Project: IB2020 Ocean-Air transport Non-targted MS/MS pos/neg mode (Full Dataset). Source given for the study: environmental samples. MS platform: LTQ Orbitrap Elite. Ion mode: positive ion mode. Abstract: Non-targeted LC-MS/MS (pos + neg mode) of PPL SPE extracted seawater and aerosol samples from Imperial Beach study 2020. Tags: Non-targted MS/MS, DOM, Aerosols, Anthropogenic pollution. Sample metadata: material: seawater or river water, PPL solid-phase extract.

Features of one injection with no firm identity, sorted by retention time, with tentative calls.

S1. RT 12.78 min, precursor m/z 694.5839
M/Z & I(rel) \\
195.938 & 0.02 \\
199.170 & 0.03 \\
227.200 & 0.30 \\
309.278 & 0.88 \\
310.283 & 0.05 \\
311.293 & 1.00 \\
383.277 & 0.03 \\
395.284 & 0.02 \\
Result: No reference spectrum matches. Tentative formulas, best first: C38H80NO9+ (score 0.63, explains 51%). If C38H80NO9+: fragments: 311.293 C20H39O2+, 309.278 C20H37O2+, 227.200 C14H27O2+.

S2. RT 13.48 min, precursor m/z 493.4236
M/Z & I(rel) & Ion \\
228.232 & 0.01 &  \\
339.250 & 0.19 & C18H36NaO4+ \\
340.253 & 0.04 &  \\
341.265 & 0.01 & C18H38NaO4+ \\
493.421 & 1.00 & precursor \\
Result: Ion formula probably C29H58NaO4+. May be an in-source fragment.

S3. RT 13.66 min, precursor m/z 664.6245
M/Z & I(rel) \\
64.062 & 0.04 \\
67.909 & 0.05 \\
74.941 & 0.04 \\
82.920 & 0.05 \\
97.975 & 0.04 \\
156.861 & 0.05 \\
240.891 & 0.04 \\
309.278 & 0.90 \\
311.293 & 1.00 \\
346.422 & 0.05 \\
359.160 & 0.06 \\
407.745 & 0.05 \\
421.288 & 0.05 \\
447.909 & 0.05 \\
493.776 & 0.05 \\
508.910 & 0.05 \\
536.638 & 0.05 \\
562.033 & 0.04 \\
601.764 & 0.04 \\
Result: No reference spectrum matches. Tentative formulas, best first: C42H82NO4+ (score 0.51, explains 35%). If C42H82NO4+: assigned ions: 311.293 C20H39O2+, 309.278 C20H37O2+.

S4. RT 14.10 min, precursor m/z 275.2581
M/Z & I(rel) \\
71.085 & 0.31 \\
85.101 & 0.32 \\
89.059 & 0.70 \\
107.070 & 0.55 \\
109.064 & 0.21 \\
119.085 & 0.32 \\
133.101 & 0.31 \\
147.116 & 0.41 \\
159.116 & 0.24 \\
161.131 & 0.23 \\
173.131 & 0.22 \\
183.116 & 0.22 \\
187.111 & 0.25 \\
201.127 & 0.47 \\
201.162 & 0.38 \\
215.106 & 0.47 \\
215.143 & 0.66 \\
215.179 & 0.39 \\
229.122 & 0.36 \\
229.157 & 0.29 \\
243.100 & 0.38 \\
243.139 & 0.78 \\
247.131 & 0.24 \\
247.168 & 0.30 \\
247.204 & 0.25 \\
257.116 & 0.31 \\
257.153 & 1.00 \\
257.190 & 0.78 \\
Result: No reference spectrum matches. No confident formula. By mass alone: 107.070 C4H11O3+, 89.059 C4H9O2+, 85.101 C6H13+, 71.085 C5H11+. Possible markers: 89.059 (polyethylene glycol unit).

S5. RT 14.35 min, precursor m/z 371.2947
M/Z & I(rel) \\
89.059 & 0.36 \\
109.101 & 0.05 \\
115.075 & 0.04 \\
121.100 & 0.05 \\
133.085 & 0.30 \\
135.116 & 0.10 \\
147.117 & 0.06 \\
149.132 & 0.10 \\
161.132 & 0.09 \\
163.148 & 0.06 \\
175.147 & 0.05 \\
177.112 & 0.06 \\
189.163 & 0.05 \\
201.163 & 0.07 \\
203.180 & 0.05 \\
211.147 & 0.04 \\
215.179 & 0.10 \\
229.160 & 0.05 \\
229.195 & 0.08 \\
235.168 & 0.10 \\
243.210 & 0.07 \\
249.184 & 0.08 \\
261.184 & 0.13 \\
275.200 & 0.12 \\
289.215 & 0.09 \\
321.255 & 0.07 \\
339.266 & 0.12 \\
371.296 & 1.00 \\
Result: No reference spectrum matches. No confident formula. Losses from the precursor: CH4O to 339.266. By mass alone: 163.148 C12H19+, 161.132 C12H17+, 149.132 C11H17+, 147.117 C11H15+, 135.116 C10H15+, 133.085 C6H13O3+, 121.100 C9H13+, 115.075 C6H11O2+, 109.101 C8H13+, 89.059 C4H9O2+. Possible markers: 133.085 (polyethylene glycol unit), 89.059 (polyethylene glycol unit).

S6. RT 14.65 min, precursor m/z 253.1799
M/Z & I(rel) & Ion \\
51.903 & 0.08 &  \\
70.947 & 0.09 &  \\
73.023 & 0.09 &  \\
74.903 & 0.09 &  \\
75.110 & 0.09 &  \\
103.075 & 0.50 & C5H11O2+ \\
117.054 & 1.00 & C5H9O3+ \\
181.049 & 0.10 &  \\
194.118 & 0.29 &  \\
209.139 & 0.23 &  \\
219.137 & 0.18 & C14H19O2+ (CH6O lost) \\
222.023 & 0.09 &  \\
222.094 & 0.10 &  \\
222.153 & 0.28 &  \\
236.131 & 0.19 &  \\
Result: Ion formula probably C15H25O3+.

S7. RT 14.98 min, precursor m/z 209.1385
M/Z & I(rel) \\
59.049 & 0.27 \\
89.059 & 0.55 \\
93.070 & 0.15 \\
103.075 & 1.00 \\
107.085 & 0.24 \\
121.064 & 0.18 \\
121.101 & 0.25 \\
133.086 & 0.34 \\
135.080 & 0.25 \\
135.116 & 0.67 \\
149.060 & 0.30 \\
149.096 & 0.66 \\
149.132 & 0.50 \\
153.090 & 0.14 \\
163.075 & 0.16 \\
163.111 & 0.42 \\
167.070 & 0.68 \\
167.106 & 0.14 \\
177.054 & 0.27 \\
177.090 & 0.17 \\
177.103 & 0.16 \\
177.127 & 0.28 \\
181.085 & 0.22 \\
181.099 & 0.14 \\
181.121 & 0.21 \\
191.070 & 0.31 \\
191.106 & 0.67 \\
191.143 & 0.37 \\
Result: [M+H]+ of C9H20O5; a weak lead is COCCOCCOCCOCCO or something close to it.

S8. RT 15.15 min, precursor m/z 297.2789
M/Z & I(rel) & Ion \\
69.069 & 0.20 & C5H9+ \\
71.085 & 0.14 & C5H11+ \\
81.069 & 0.22 & C6H9+ \\
83.085 & 0.29 & C6H11+ \\
85.101 & 0.11 & C6H13+ \\
93.069 & 0.10 & C7H9+ \\
95.085 & 0.32 & C7H11+ \\
97.064 & 0.17 & C6H9O+ \\
97.101 & 0.40 & C7H13+ \\
107.085 & 0.19 & C8H11+ \\
109.101 & 0.24 & C8H13+ \\
111.080 & 0.15 & C7H11O+ \\
111.116 & 0.26 & C8H15+ \\
121.101 & 0.35 & C9H13+ \\
123.116 & 0.20 & C9H15+ \\
125.095 & 0.14 & C8H13O+ \\
135.116 & 0.55 & C10H15+ \\
137.131 & 0.10 & C10H17+ \\
139.111 & 0.20 & C9H15O+ \\
149.132 & 0.46 & C11H17+ \\
153.127 & 0.19 & C10H17O+ \\
163.147 & 0.35 & C12H19+ \\
167.143 & 0.11 & C11H19O+ \\
177.163 & 0.23 &  \\
191.179 & 0.18 &  \\
237.131 & 0.10 &  \\
247.241 & 1.00 & C18H31+ (CH6O2 lost) \\
265.252 & 0.58 & C18H33O+ (CH4O lost) \\
Result: Ion C19H37O2+, likely [M+H]+ of C19H36O2; structure open. Class: Fatty Acyls.

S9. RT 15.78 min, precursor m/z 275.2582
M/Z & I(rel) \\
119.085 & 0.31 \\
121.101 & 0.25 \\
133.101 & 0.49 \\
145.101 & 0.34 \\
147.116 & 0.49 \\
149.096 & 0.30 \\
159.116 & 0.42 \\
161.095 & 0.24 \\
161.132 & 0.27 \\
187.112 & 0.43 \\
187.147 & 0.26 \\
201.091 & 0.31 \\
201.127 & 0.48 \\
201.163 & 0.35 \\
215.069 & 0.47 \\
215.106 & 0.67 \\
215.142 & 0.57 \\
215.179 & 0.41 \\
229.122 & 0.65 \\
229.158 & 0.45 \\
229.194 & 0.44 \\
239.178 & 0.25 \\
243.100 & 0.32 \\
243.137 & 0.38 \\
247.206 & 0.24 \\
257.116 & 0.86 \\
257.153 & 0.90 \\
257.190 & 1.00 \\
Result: Ion formula probably C16H35O3+. The call may need more than this one scan.

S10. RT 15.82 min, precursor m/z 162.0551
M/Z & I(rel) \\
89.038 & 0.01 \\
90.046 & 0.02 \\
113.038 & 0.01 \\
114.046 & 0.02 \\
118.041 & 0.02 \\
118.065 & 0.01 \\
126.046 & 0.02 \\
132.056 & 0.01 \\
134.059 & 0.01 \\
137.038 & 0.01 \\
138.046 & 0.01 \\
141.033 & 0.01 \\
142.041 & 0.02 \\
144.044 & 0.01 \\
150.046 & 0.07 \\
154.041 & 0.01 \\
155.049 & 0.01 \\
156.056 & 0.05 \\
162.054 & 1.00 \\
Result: Composition C9H8NO2+; not identified further.

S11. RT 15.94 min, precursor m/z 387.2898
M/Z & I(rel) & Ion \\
95.085 & 0.06 & C7H11+ \\
97.065 & 0.05 & C6H9O+ \\
107.085 & 0.07 & C8H11+ \\
109.065 & 0.05 & C7H9O+ \\
109.101 & 0.05 & C8H13+ \\
115.074 & 0.08 & C6H11O2+ \\
121.101 & 0.05 & C9H13+ \\
133.101 & 0.05 & C10H13+ \\
147.116 & 0.08 & C11H15+ \\
159.117 & 0.08 & C12H15+ \\
161.132 & 0.07 & C12H17+ \\
173.133 & 0.05 &  \\
199.147 & 0.10 & C15H19+ \\
211.149 & 0.05 &  \\
213.163 & 0.13 & C16H21+ \\
227.143 & 0.05 & C16H19O+ \\
227.179 & 0.07 & C17H23+ \\
241.195 & 0.05 &  \\
261.185 & 0.06 & C17H25O2+ \\
275.199 & 0.08 & C18H27O2+ \\
309.258 & 0.05 &  \\
313.106 & 0.22 &  \\
319.241 & 0.10 & C24H31+ (CH8O3 lost) \\
337.251 & 0.43 & C24H33O+ (CH6O2 lost) \\
355.116 & 0.29 &  \\
355.262 & 0.38 & C24H35O2+ (CH4O lost) \\
369.277 & 1.00 & C25H37O2+ (H2O lost) \\
387.289 & 0.42 & precursor \\
Result: [M+H-2H2O]+ of C25H42O5; a weak lead is Cholic Acid, Methyl Ester, COC(=O)CCC(C)C1CCC2C3C(O)CC4CC(O)CCC4(C)C3CC(O)C12C or something close to it.
